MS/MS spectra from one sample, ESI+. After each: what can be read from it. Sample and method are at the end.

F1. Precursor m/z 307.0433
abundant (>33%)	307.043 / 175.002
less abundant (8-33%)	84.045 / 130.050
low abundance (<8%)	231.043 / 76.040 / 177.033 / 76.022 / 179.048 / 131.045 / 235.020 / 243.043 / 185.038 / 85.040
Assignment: Mass differences fit C5H8O4 to 175.002. Low-mass fragments fit 130.050 C5H8NO3+, 84.045 C4H6NO+, 76.040 C2H6NO2+. Commonly read as 84.045 (glutamate or glutamine fragment), though other structures fit. Elutes at 15 s.

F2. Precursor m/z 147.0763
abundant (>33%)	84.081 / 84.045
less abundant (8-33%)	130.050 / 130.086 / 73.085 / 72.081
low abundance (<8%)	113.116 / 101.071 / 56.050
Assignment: [M+H]+ of C5H10N2O3, probably Glutamine, NC(=O)CCC(N)C(=O)O. Elutes at 16 s.

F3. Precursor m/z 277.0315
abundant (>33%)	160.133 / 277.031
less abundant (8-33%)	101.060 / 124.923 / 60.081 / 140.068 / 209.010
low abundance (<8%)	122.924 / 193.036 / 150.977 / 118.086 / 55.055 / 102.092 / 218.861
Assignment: Reads as inorganic or metal-containing ion. This scan alone may not settle the call. Elutes at 17 s.

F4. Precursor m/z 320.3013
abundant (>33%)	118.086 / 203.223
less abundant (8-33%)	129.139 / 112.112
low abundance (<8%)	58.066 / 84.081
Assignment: Low-mass fragments fit 129.139 C7H17N2+, 118.086 C5H12NO2+, 112.112 C7H14N+. Elutes at 17 s.

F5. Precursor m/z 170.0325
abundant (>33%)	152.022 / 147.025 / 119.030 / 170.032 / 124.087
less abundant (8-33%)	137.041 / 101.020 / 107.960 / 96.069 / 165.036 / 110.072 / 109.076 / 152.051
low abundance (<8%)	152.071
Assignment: Mass differences fit H2O to 152.022. Elutes at 17 s.

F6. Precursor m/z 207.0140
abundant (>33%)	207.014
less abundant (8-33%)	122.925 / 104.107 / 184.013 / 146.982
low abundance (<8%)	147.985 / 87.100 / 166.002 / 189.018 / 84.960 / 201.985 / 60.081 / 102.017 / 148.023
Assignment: No confident match or formula. Elutes at 18 s.

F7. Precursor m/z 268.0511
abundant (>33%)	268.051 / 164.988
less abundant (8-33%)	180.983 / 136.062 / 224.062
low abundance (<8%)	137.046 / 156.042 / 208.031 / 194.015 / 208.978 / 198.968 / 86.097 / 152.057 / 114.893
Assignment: [M+K]+ of C9H15N3O2S, probably Ergothioneine, C[N+](C)(C)C(Cc1cnc([S-])[nH]1)C(=O)O. This ion alone may not settle the call. Elutes at 18 s.
Peak formulas, by exact mass: 268.051 C9H15KN3O2S+ precursor; 224.062 C8H15KN3S+ (loss of CO2); 208.978 C6H6KN2O2S+ (piece *C(Cc1cnc([S-])[nH]1)C(=O)O); 208.031 C7H11KN3S+ (loss of C2H4O2); 194.015 C6H9KN3S+ (loss of C3H6O2); 180.983 C5H6KN2OS+ (loss of C4H9NO); 164.988 C5H6KN2S+; 156.042 C5H11KNO2+ (piece *C(C(=O)O)[N+](C)(C)C); 86.097 C5H12N+

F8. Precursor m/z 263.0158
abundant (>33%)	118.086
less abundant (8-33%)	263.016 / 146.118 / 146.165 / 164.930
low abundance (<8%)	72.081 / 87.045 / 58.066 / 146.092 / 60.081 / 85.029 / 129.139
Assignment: Reads as inorganic or metal-containing ion. This scan alone may not settle the call. Elutes at 19 s.

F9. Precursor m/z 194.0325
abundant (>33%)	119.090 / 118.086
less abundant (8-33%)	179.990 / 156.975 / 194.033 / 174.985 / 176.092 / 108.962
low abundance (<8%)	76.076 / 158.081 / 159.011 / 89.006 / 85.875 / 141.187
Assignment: Tentative composition C6H9KN3O2+. This ion alone may not settle the call. Some main peaks are unassigned, so the spectrum may be mixed. Elutes at 19 s.

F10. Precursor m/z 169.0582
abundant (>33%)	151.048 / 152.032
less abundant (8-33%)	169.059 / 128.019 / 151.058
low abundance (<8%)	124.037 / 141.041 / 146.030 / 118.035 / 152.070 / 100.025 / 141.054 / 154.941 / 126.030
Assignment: [M+Na]+ of C5H10N2O3, probably Glutamine, NC(=O)CCC(N)C(=O)O. Class: Carboxylic acids and derivatives. Elutes at 19 s.
Peak formulas, by exact mass: 169.059 C5H10N2NaO3+ precursor; 152.032 C5H7NNaO3+ (loss of NH3); 151.048 C5H8N2NaO2+ (loss of H2O); 124.037 C4H7NNaO2+ (loss of CH3NO)
Candidates for C5H10N2O3 [M+Na]+, with the chance of each: Glutamine, NC(=O)CCC(N)C(=O)O: 0.87; none of these: 0.13

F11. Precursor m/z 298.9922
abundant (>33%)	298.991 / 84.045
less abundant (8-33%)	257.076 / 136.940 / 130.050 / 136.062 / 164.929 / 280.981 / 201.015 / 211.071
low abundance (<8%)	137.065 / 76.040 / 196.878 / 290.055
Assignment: Mass differences fit H3PO4 to 201.015, C6H10O5 to 136.940. Low-mass fragments fit 84.045 C4H6NO+, 76.040 C2H6NO2+. Commonly read as 84.045 (glutamate or glutamine fragment), though other structures fit. Elutes at 22 s.

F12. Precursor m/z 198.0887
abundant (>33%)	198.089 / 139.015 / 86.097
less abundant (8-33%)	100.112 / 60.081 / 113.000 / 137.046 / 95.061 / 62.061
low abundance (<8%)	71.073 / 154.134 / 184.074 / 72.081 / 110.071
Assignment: The ion is C6H17NO4P+. This scan alone may not settle the call. Elutes at 22 s.
Peak formulas, by exact mass: 198.089 C6H17NO4P+ precursor; 184.074 C5H15NO4P+ (loss of CH2); 139.015 C3H8O4P+ (loss of C3H9N); 113.000 CH6O4P+ (loss of C5H11N); 100.112 C6H14N+ (loss of H3PO4); 86.097 C5H12N+; 62.061 C2H8NO+; 60.081 C3H10N+
Candidates for C6H16NO4P [M+H]+, with the chance of each: 2-[hydroxy(methoxy)phosphoryl]oxyethyl-trimethylazanium, COP(=O)([O-])OCC[N+](C)(C)C: 0.30; none of these: 0.70

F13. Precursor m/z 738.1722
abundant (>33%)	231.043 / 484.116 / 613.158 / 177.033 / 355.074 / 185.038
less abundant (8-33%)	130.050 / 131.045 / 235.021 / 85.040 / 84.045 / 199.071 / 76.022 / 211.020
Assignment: Low-mass fragments fit 130.050 C5H8NO3+, 85.040 C3H5N2O+, 84.045 C4H6NO+. Elutes at 23 s.

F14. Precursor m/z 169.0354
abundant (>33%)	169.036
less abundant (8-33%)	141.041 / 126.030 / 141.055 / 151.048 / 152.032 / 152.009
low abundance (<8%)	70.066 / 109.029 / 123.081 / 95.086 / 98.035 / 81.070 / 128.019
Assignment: [M+H]+ of C5H4N4O3; probably Uric acid, O=c1[nH]c(=O)c2[nH]c(O)nc2[nH]1 or a near isomer. Elutes at 27 s.

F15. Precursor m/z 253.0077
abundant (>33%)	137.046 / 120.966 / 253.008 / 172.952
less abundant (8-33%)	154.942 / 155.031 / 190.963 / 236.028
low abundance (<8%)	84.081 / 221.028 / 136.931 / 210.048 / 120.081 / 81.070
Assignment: C5H11NaO8P+; most likely C5H11O8P as [M+Na]+. No structure assigned. Elutes at 28 s.

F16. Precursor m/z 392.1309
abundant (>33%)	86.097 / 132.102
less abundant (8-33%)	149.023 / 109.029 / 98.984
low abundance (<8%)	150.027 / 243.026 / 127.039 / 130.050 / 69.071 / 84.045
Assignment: Low-mass fragments fit 109.029 C6H5O2+, 86.097 C5H12N+. Commonly read as 86.097 (leucine or isoleucine immonium), though other structures fit. Formula candidates: C17H23NNaO8+ (84% of fragment height). Elutes at 28 s.

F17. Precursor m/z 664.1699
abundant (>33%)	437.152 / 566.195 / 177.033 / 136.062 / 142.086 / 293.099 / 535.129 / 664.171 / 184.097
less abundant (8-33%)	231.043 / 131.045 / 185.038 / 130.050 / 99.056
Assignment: Mass differences fit H3PO4 to 566.195, C5H7NO3 to 535.129. Low-mass fragments fit 130.050 C5H8NO3+, 99.056 C4H7N2O+. Elutes at 30 s.

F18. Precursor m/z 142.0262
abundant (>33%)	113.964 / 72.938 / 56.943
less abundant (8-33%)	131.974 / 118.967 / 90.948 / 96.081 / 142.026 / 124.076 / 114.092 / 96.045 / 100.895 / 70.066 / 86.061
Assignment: Reads as inorganic or metal-containing ion. Elutes at 32 s.

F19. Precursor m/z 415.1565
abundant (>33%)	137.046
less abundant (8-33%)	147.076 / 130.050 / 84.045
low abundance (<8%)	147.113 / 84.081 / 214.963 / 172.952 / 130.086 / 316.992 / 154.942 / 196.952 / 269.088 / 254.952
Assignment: Low-mass fragments fit 147.113 C6H15N2O2+, 147.076 C5H11N2O3+, 130.050 C5H8NO3+, 84.081 C5H10N+, 84.045 C4H6NO+. Commonly read as 84.045 (glutamate or glutamine fragment), though other structures fit. Elutes at 32 s.

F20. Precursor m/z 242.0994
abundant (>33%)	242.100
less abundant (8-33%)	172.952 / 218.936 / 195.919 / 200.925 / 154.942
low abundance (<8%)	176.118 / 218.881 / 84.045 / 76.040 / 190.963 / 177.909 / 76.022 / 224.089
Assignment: The ion is C9H17NNaO5+. Elutes at 33 s.

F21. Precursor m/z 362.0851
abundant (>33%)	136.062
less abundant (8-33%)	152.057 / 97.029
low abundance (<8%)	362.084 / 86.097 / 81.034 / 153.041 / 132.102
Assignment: Tentative composition C11H17N5O7P+. Elutes at 34 s.
Peak formulas, by exact mass: 362.084 C11H17N5O7P+ precursor; 136.062 C5H6N5+; 97.029 C5H5O2+; 86.097 C5H12N+
Candidates for C11H16N5O7P [M+H]+, with the chance of each: COP(=O)(O)OC1C(CO)OC(n2cnc3c(N)ncnc32)C1O: 0.30; COP(=O)(O)OCC1OC(n2cnc3c(N)ncnc32)C(O)C1O: 0.03; none of these: 0.67

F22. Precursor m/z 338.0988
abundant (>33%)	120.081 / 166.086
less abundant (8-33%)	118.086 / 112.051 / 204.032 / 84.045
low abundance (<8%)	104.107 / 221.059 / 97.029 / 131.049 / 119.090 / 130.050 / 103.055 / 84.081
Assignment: Low-mass fragments fit 120.081 C8H10N+, 118.086 C5H12NO2+, 112.051 C4H6N3O+, 104.107 C5H14NO+, 84.045 C4H6NO+. Commonly read as 120.081 (phenylalanine immonium), though other structures fit. Formula candidates: C14H16N3O7+ (86% of fragment height). Elutes at 34 s.

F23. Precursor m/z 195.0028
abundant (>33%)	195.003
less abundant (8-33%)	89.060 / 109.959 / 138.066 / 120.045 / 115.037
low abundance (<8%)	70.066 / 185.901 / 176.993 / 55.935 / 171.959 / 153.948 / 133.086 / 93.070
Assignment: Mass differences fit H2O to 176.993, HPO3 to 115.037. Elutes at 37 s.

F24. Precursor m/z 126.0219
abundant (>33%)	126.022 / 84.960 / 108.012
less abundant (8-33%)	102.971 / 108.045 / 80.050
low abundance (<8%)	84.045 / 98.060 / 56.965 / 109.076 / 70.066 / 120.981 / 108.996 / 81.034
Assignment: Taurine, NCCS(=O)(=O)O; C2H7NO3S, [M+H]+. No standard was run. Elutes at 39 s.

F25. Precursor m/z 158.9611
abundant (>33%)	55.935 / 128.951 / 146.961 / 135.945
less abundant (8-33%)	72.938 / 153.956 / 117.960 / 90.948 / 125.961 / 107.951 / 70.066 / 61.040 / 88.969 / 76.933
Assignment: Reads as inorganic or metal-containing ion. Elutes at 41 s.

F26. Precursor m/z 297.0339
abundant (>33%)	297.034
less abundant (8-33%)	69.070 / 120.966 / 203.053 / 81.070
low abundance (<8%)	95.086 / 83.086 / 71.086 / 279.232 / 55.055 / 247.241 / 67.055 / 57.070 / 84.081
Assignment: Low-mass fragments fit 95.086 C7H11+, 84.081 C5H10N+, 83.086 C6H11+, 81.070 C6H9+, 71.086 C5H11+, 69.070 C5H9+, 67.055 C5H7+, 57.070 C4H9+, 55.055 C4H7+. Commonly read as 84.081 (lysine or pipecolate immonium), though other structures fit. Elutes at 41 s.

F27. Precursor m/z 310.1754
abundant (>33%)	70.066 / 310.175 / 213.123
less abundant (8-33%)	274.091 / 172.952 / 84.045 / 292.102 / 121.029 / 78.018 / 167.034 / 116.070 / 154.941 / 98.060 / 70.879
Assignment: [M+H]+ of C15H23N3O4; a weak lead is Pro-Pro-Pro, O=C(O)C1CCCN1C(=O)C1CCCN1C(=O)C1CCCN1 or something close to it. Elutes at 41 s.
Peak formulas, by exact mass: 310.175 C15H24N3O4+ precursor; 213.123 C10H17N2O3+ (loss of C5H7NO); 167.034 C8H7O4+; 121.029 C7H5O2+; 116.070 C5H10NO2+; 98.060 C5H8NO+; 84.045 C4H6NO+; 78.018 CH4NO3+; 70.066 C4H8N+
Candidates for C15H23N3O4 [M+H]+, with the chance of each: Pro-Pro-Pro, O=C(O)C1CCCN1C(=O)C1CCCN1C(=O)C1CCCN1: 0.64; none of these: 0.36

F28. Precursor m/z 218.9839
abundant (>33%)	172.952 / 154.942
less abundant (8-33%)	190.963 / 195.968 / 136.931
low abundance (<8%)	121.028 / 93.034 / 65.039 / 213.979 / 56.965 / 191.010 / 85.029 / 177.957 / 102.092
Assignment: Reads as inorganic or metal-containing ion. Elutes at 45 s.

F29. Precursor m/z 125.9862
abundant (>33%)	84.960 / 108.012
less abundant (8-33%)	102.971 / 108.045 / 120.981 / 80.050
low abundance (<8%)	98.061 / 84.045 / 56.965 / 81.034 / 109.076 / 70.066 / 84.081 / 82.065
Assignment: Reads as calcium adduct ion (CaC3H4NO2+). Elutes at 45 s.

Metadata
Source: Golden Syrian hamster
MS platform: Q Exactive Plus
Treatment: no antibiotics
Method: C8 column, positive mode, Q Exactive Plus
Health: infected with Leishmania donovani
Material: liver
Study: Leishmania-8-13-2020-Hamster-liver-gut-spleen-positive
